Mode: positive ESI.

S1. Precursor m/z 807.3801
98.0967 (6, C6H12N+), 112.1119 (18, C7H14N+), 119.0489 (4, C8H7O+), 129.1388 (18, C7H17N2+), 147.0441 (100, C9H7O2+), 151.0391 (15, C8H7O3+), 166.0496 (10, C8H8NO3+), 177.0546 (13, C10H9O3+), 203.1176 (10, C12H15N2O+), 204.1020 (30, C12H14NO2+), 275.1752 (10, C16H23N2O2+), 807.3815 (68, precursor)
ID: Tentative composition C42H55N4O12+. Elutes at 2.4 min.

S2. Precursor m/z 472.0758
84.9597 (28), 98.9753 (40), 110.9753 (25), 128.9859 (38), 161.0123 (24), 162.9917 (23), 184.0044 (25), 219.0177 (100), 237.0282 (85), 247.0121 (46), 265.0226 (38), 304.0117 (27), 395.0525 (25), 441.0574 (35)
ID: Likely metal adduct ion. Elutes at 2.4 min.

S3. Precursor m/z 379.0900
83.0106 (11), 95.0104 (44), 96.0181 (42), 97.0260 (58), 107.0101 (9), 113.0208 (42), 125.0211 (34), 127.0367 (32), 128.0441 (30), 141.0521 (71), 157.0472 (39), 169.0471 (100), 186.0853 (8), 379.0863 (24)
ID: Tentative formulas, best first: C18H16N2NaO6+ (94% of fragment height). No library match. Elutes at 2.5 min.

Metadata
Sample origin: Zea mays, Bacillus subtilis
Acquired on: Q-Exactive
Preparation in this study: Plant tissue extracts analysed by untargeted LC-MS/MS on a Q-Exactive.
Material: root
Time: time point T1
Project: Corn Time Laps II
Keywords: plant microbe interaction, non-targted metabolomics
